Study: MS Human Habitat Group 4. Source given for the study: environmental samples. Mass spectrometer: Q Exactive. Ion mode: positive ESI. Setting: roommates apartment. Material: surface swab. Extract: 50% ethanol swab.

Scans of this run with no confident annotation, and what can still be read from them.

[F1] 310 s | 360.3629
91.0546 ... 42 = C7H7+; 92.0580 ... 4; 119.0857 ... 13 = C9H11+; 240.2721 ... 2; 268.2995 ... 23 = C18H38N+;
269.3029 ... 6; 360.3619 ... 100 = precursor
Annotation?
[M]+ of C25H46N; a weak lead is Cetalkonium, CCCCCCCCCCCCCCCC[N+](C)(C)Cc1ccccc1 or something close to it. (p = 0.56).
Structure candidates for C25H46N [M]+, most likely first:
Cetalkonium, CCCCCCCCCCCCCCCC[N+](C)(C)Cc1ccccc1, p=0.56
not listed, p=0.44

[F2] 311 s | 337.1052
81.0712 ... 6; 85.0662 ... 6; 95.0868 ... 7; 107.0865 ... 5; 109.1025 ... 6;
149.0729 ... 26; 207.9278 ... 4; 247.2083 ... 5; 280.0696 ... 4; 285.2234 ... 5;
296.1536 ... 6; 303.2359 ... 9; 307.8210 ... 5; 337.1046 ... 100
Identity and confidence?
Tentative composition C18H18NaO5+. This scan alone may not settle the call.

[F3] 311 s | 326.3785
95.0163 ... 1; 104.0719 ... 1; 186.2214 ... 6 = C12H28N+; 187.2274 ... 1; 308.2339 ... 1;
326.3776 ... 100 = precursor
Which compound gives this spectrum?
Likely Didecyl-dimethylammonium, CCCCCCCCCC[N+](C)(C)CCCCCCCCCC or a close isomer (C22H48N, [M]+). Likely class: Organonitrogen compounds. (p = 0.71).
Structure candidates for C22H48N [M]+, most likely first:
Didecyl-dimethylammonium, CCCCCCCCCC[N+](C)(C)CCCCCCCCCC, p=0.71
not listed, p=0.29

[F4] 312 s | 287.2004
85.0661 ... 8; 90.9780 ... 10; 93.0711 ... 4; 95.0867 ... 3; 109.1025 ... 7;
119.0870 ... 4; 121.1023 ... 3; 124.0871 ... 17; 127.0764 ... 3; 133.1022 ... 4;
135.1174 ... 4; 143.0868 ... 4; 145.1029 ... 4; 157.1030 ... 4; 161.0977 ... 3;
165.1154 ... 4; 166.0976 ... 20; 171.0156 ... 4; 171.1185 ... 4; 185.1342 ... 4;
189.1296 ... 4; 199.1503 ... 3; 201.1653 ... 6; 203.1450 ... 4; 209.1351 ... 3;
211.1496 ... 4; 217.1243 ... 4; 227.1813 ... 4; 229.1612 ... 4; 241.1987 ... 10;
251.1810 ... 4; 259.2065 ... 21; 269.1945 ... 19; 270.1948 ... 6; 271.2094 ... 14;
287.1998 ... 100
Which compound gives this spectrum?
Tentative composition C19H27O2+. This spectrum alone may not be enough to confirm it.

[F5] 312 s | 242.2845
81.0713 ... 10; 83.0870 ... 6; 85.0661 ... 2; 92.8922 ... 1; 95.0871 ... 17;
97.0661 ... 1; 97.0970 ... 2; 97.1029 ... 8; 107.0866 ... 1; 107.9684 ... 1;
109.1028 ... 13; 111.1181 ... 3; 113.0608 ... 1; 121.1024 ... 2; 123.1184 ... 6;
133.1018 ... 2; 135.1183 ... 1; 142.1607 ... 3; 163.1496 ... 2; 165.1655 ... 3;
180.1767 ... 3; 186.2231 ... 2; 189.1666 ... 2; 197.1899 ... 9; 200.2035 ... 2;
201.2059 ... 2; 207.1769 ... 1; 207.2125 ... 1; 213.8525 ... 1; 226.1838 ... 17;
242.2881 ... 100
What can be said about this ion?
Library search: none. Formula: undetermined. Losses from the precursor: C4H8 to 186.2231.

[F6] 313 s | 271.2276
81.0704 ... 56 = C6H9+; 83.0861 ... 53 = C6H11+; 85.1025 ... 9 = C6H13+; 90.0553 ... 92; 93.0713 ... 9;
95.0859 ... 100 = C7H11+; 96.0902 ... 8; 97.1015 ... 41 = C7H13+; 107.0870 ... 13 = C8H11+; 109.1014 ... 70 = C8H13+;
110.1058 ... 5; 111.1171 ... 20 = C8H15+; 121.1027 ... 22; 123.1184 ... 30; 124.0881 ... 4;
135.0820 ... 9 = C9H11O+; 135.1167 ... 32 = C10H15+; 136.1214 ... 4; 137.1340 ... 11 = C10H17+; 143.1444 ... 4 = C9H19O+;
147.1184 ... 10 = C11H15+; 148.0886 ... 8; 151.1499 ... 10; 161.1346 ... 9; 207.2133 ... 12;
217.1951 ... 17 = C16H25+; 225.2239 ... 4; 235.2092 ... 12; 253.2182 ... 7 = C16H29O2+; 271.2275 ... 48 = precursor
Annotation?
Likely formula C16H30O3 ([M+H]+, ion C16H31O3+). (p = 0.89)

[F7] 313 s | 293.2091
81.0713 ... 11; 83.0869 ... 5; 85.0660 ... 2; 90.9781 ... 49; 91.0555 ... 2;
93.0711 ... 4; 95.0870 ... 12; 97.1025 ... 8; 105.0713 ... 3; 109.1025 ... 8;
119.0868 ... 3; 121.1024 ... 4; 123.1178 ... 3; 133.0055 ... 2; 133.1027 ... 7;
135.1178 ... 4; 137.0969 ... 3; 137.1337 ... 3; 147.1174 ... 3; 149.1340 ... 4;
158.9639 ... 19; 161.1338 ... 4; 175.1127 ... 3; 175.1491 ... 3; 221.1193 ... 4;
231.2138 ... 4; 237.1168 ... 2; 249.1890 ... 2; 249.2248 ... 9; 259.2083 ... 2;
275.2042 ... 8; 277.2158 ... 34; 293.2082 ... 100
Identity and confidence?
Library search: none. Formula: undetermined. Fragments with one fitting formula: 137.1337 C10H17+, 123.1178 C9H15+, 109.1025 C8H13+, 97.1025 C7H13+, 93.0711 C7H9+.

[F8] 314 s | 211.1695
81.0705 ... 37 = C6H9+; 83.0860 ... 56 = C6H11+; 85.0289 ... 56 = C4H5O2+; 85.0659 ... 12 = C5H9O+; 85.1023 ... 12 = C6H13+;
88.0771 ... 21; 91.0547 ... 27 = C7H7+; 93.0712 ... 13 = C7H9+; 95.0870 ... 57; 97.0661 ... 13 = C6H9O+;
97.1015 ... 66 = C7H13+; 98.9845 ... 100; 99.0454 ... 13 = C5H7O2+; 105.0338 ... 75; 107.0870 ... 20;
109.0656 ... 8 = C7H9O+; 109.1014 ... 50 = C8H13+; 111.1171 ... 25 = C8H15+; 113.0609 ... 13 = C6H9O2+; 119.0492 ... 33;
119.0870 ... 6; 121.1026 ... 15 = C9H13+; 123.0822 ... 14; 123.1184 ... 25; 125.0977 ... 13;
127.0762 ... 9 = C7H11O2+; 135.1183 ... 15 = C10H15+; 137.0979 ... 17; 149.0608 ... 6; 149.1337 ... 7 = C11H17+;
165.1658 ... 19; 175.1508 ... 15; 177.1660 ... 19; 193.1587 ... 27 = C13H21O+; 195.1776 ... 16;
211.1692 ... 73 = precursor
Annotation?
Likely formula C13H22O2 ([M+H]+, ion C13H23O2+). (p = 0.80)

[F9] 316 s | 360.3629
91.0546 ... 45 = C7H7+; 92.0579 ... 3; 119.0857 ... 7 = C9H11+; 268.2994 ... 26 = C18H38N+; 269.3026 ... 5;
279.2318 ... 2; 360.3620 ... 100 = precursor
Identity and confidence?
[M]+ of C25H46N; a weak lead is Cetalkonium, CCCCCCCCCCCCCCCC[N+](C)(C)Cc1ccccc1 or something close to it. Likely class: Benzene and substituted derivatives. (p = 0.57).
Structure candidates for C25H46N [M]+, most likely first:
Cetalkonium, CCCCCCCCCCCCCCCC[N+](C)(C)Cc1ccccc1, p=0.57
not listed, p=0.43

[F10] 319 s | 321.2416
81.0712 ... 19 = C6H9+; 83.0868 ... 18 = C6H11+; 93.0710 ... 5 = C7H9+; 95.0860 ... 27 = C7H11+; 97.1026 ... 25 = C7H13+;
98.9845 ... 37; 105.0710 ... 5 = C8H9+; 107.0871 ... 14; 109.1015 ... 19 = C8H13+; 111.1183 ... 12 = C8H15+;
119.0867 ... 6 = C9H11+; 121.1024 ... 13 = C9H13+; 123.1182 ... 13 = C9H15+; 133.1026 ... 11 = C10H13+; 135.1180 ... 7 = C10H15+;
147.1183 ... 14 = C11H15+; 149.1339 ... 10 = C11H17+; 151.0980 ... 5; 161.1335 ... 10 = C12H17+; 163.1491 ... 7 = C12H19+;
167.1448 ... 6; 175.1503 ... 14; 193.1609 ... 6; 203.1822 ... 11; 217.1612 ... 5;
227.1820 ... 5; 245.1939 ... 14; 245.2300 ... 18; 257.2289 ... 9 = C19H29+; 263.2410 ... 32;
275.2031 ... 11 = C18H27O2+; 287.2053 ... 12; 303.2365 ... 18; 304.2390 ... 6; 305.2127 ... 26 = C19H29O3+;
321.2455 ... 100 = precursor
Which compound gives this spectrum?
Tentative composition C20H33O3+. This scan alone may not settle the call. (p = 0.72)

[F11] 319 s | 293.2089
79.0553 ... 2 = C6H7+; 81.0704 ... 10 = C6H9+; 83.0867 ... 5 = C6H11+; 90.9771 ... 22; 93.0711 ... 4 = C7H9+;
95.0859 ... 14 = C7H11+; 97.1019 ... 2 = C7H13+; 105.0707 ... 3 = C8H9+; 107.0863 ... 3 = C8H11+; 109.1016 ... 10 = C8H13+;
119.0859 ... 7 = C9H11+; 121.1024 ... 4 = C9H13+; 123.0816 ... 2 = C8H11O+; 123.1170 ... 7 = C9H15+; 133.1027 ... 5 = C10H13+;
135.1182 ... 6 = C10H15+; 145.1021 ... 2 = C11H13+; 147.1186 ... 4; 149.0250 ... 7; 149.1339 ... 2 = C11H17+;
158.9661 ... 9; 161.0980 ... 9; 161.1345 ... 4; 165.0569 ... 4; 165.0926 ... 3;
179.1448 ... 2 = C12H19O+; 203.1067 ... 10; 207.2145 ... 2; 221.1169 ... 23 = C11H18NaO3+; 222.1221 ... 2;
231.2135 ... 4; 235.2084 ... 2; 249.2247 ... 3; 253.2208 ... 4; 277.2158 ... 16;
293.2082 ... 100 = precursor
Identity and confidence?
Tentative composition C16H30NaO3+. Another ion of the same compound would help confirm this. (p = 0.76)

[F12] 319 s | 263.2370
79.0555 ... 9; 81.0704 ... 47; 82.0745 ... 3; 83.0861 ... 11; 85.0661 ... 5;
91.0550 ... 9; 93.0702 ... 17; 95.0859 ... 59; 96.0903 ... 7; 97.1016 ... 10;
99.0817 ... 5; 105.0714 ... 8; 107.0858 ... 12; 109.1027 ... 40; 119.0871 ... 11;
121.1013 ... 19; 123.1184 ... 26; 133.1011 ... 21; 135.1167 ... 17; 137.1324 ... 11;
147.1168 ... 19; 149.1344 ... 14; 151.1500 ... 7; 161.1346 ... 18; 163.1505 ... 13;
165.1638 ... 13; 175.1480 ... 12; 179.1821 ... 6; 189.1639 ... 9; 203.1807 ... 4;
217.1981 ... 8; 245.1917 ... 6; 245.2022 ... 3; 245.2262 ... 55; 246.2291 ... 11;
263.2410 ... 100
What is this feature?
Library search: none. Candidate ion formulas, none certain: C18H31O+ (67% of fragment height). Under C18H31O+: main product ions: 245.2262 C18H29+, 203.1807 C15H23+, 189.1639 C14H21+, 175.1480 C13H19+, 165.1638 C12H21+, 147.1168 C11H15+, 137.1324 C10H17+, 135.1167 C10H15+, 133.1011 C10H13+, 121.1013 C9H13+, 107.0858 C8H11+, 99.0817 C6H11O+, 97.1016 C7H13+, 95.0859 C7H11+, 93.0702 C7H9+, 91.0550 C7H7+, 85.0661 C5H9O+, 83.0861 C6H11+, 81.0704 C6H9+, 79.0555 C6H7+.

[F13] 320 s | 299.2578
81.0704 ... 71 = C6H9+; 83.0860 ... 100 = C6H11+; 91.0554 ... 14 = C7H7+; 93.0714 ... 16; 95.0859 ... 65 = C7H11+;
97.1015 ... 99 = C7H13+; 105.0711 ... 14 = C8H9+; 107.0869 ... 22 = C8H11+; 109.1015 ... 68 = C8H13+; 111.0816 ... 12 = C7H11O+;
111.1183 ... 57 = C8H15+; 119.0871 ... 25; 121.1027 ... 30; 123.1186 ... 32; 125.1340 ... 22;
133.1012 ... 39 = C10H13+; 135.1184 ... 19; 137.0975 ... 18 = C9H13O+; 137.1338 ... 14 = C10H17+; 147.1167 ... 31 = C11H15+;
149.1325 ... 25 = C11H17+; 151.1135 ... 17; 161.1323 ... 27 = C12H17+; 163.1501 ... 18; 165.1277 ... 24;
175.1506 ... 15; 179.1453 ... 19; 189.1663 ... 12; 245.2261 ... 58 = C18H29+; 246.2332 ... 13;
255.1785 ... 14; 263.2366 ... 52 = C18H31O+; 282.2787 ... 67; 283.1749 ... 19; 283.2077 ... 13;
283.2867 ... 20
What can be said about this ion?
Likely formula C18H34O3 ([M+H]+, ion C18H35O3+). (p = 0.79).
Structure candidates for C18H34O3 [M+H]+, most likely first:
FA 18:1+1O, CCCCCCCCC1OC1CCCCCCCC(=O)O, p=0.30
10-Oxooctadecanoic acid, CCCCCCCCC(=O)CCCCCCCCC(=O)O, p=0.05
12-Oxooctadecanoic acid, CCCCCCC(=O)CCCCCCCCCCC(=O)O, p=0.04
not listed, p=0.61

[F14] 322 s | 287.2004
81.0704 ... 12 = C6H9+; 83.0860 ... 5 = C6H11+; 85.0655 ... 8 = C5H9O+; 95.0869 ... 13 = C7H11+; 105.0711 ... 3 = C8H9+;
107.0860 ... 5 = C8H11+; 109.1014 ... 10 = C8H13+; 119.0858 ... 6 = C9H11+; 121.1013 ... 5 = C9H13+; 123.0819 ... 4 = C8H11O+;
123.1170 ... 8 = C9H15+; 124.0872 ... 6; 133.1026 ... 4 = C10H13+; 135.1185 ... 4; 145.1011 ... 5 = C11H13+;
147.1166 ... 6 = C11H15+; 149.0596 ... 10 = C9H9O2+; 151.1135 ... 4; 157.1010 ... 8 = C12H13+; 159.1189 ... 4;
166.0997 ... 6 = C10H14O2+•; 171.0163 ... 5; 171.1171 ... 5 = C13H15+; 185.1329 ... 8 = C14H17+; 189.1297 ... 4;
199.1508 ... 4; 201.1664 ... 4; 207.2131 ... 4; 209.1324 ... 6 = C16H17+; 217.1980 ... 4;
235.2057 ... 6; 241.1947 ... 12 = C18H25+; 259.2056 ... 8 = C18H27O+; 269.1938 ... 14; 271.2040 ... 19;
287.2000 ... 100 = precursor
Identity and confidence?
Tentative composition C19H27O2+. Possibly formed in the source. (p = 0.81)

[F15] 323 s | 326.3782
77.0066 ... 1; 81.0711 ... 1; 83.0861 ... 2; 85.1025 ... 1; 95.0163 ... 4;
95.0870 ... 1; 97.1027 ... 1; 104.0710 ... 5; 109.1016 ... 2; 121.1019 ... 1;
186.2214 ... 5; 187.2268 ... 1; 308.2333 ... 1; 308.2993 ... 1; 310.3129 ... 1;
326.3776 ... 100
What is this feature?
The ion is C22H48N+.

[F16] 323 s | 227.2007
81.0705 ... 23 = C6H9+; 83.0860 ... 90 = C6H11+; 84.0900 ... 4; 85.0658 ... 8 = C5H9O+; 85.1025 ... 19 = C6H13+;
87.0810 ... 14 = C5H11O+; 90.9771 ... 100; 93.0713 ... 11 = C7H9+; 95.0859 ... 42 = C7H11+; 96.0900 ... 4;
97.0661 ... 10 = C6H9O+; 97.1015 ... 96 = C7H13+; 98.1059 ... 9; 107.0859 ... 17 = C8H11+; 109.1013 ... 38 = C8H13+;
111.0816 ... 7 = C7H11O+; 111.1170 ... 59 = C8H15+; 119.0868 ... 4 = C9H11+; 121.1026 ... 13 = C9H13+; 123.1172 ... 14 = C9H15+;
125.0963 ... 16 = C8H13O+; 125.1340 ... 24 = C9H17+; 129.0920 ... 5 = C7H13O2+; 133.1025 ... 4; 135.1184 ... 11;
139.1134 ... 10; 149.1342 ... 9; 153.1294 ... 10; 158.9660 ... 10; 163.9660 ... 7;
175.1487 ... 15 = C13H19+; 181.1950 ... 19 = C13H25+; 191.1793 ... 22 = C14H23+; 209.1898 ... 28 = C14H25O+; 211.1507 ... 5;
227.2038 ... 39 = precursor
Identity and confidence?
Likely formula C14H26O2 ([M+H]+, ion C14H27O2+). (p = 0.93).
Structure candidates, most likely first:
delta-Tetradecalactone, CCCCCCCCCC1CCCC(=O)O1 as [M+H]+, p=0.22
gamma-Tetradecalactone, CCCCCCCCCCC1CCC(=O)O1 as [M+H]+, p=0.07
hydroxytetradecanoate, CCCCCCCCCCCC(O)CC(=O)O as [M+H-H2O]+, p=0.06
not listed, p=0.65
